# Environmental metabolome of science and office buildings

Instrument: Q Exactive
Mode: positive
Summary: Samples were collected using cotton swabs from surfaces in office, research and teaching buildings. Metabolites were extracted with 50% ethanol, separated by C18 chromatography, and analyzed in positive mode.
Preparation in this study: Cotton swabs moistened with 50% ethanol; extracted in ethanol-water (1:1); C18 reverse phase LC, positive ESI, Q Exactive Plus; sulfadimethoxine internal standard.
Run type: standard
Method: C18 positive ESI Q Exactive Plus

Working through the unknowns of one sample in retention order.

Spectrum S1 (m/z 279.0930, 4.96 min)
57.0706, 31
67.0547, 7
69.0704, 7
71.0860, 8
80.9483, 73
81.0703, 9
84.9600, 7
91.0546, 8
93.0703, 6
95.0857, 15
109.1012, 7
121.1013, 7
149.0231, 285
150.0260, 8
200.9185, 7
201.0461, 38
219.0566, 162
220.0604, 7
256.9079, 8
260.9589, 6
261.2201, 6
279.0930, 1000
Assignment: The ion is C18H16OP+.

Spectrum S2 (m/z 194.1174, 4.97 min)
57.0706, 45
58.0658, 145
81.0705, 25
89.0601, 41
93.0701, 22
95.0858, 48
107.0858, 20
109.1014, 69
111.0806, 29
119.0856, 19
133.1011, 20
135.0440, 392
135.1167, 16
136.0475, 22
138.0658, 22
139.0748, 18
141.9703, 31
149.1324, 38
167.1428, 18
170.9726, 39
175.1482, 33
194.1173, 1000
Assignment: Likely formula C11H16NO2 ([M]+, ion C11H16NO2+). (p = 0.78).
Candidates for C11H16NO2 [M]+, with the chance of each: 0.46 (4-carboxyphenyl)methyl-trimethylazanium, C[N+](C)(C)Cc1ccc(C(=O)O)cc1; 0.54 other
Peak formulas, by exact mass: 194.1173 = C11H16NO2+ precursor; 139.0748 = C8H11O2+ loss of C3H5N; 135.1167 = C10H15+ loss of CHNO2; 135.0440 = C8H7O2+ loss of C3H9N; 133.1011 = C10H13+ loss of CH3NO2; 119.0856 = C9H11+ loss of C2H5NO2; 111.0806 = C7H11O+ loss of C4H5NO; 109.1014 = C8H13+ loss of C3H3NO2; 107.0858 = C8H11+ loss of C3H5NO2; 95.0858 = C7H11+ loss of C4H5NO2; 93.0701 = C7H9+; 81.0705 = C6H9+; 58.0658 = C3H8N+; 57.0706 = C4H9+

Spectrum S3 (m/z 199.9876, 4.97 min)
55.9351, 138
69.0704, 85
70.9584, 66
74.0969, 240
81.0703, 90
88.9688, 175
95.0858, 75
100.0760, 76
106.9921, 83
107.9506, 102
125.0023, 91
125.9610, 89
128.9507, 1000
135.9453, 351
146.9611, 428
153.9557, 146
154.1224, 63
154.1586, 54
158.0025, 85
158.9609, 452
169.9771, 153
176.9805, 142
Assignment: Likely inorganic or metal-containing ion. (p = 0.80)

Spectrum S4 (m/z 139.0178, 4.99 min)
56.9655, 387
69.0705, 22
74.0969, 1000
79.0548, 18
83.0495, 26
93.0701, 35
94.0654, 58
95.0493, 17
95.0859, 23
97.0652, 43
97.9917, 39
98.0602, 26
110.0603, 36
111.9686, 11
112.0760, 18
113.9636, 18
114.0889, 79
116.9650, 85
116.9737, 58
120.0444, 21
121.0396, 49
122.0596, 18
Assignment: No annotation.

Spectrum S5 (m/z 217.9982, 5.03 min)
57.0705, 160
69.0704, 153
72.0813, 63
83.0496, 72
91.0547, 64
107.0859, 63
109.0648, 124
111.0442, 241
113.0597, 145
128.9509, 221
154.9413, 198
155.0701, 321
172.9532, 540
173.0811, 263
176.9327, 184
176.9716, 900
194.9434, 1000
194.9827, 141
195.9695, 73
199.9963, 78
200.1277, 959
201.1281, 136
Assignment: Likely inorganic or metal-containing ion. A better scan would help confirm this. (p = 0.78)

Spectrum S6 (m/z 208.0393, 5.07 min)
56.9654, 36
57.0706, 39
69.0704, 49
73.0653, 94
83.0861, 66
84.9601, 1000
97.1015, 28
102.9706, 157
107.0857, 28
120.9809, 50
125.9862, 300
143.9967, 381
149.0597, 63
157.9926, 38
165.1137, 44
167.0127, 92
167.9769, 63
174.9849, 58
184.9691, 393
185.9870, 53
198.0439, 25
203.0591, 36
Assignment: Likely calcium adduct ion: CaC7H10N3O2+. (p = 0.66)

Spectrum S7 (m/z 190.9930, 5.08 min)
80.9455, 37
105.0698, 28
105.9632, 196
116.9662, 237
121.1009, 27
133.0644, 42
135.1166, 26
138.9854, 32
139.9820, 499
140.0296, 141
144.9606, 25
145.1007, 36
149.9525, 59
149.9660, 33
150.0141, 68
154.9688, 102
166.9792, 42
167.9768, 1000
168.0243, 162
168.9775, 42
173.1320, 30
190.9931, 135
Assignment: Likely inorganic or metal-containing ion. (p = 0.80)

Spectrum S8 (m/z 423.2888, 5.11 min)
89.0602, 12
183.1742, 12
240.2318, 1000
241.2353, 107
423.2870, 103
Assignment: Likely CCCCCCCCCCCC(=O)NCCC[N+](C)(C)CC(O)CS(=O)(=O)[O-] or a close isomer (C20H42N2O5S, [M+H]+). Class: Fatty Acyls. (p = 0.77).
Candidates for C20H42N2O5S [M+H]+, with the chance of each: 0.77 CCCCCCCCCCCC(=O)NCCC[N+](C)(C)CC(O)CS(=O)(=O)[O-]; 0.23 other
Peak formulas, by exact mass: 423.2870 = C20H43N2O5S+ precursor; 240.2318 = C15H30NO+
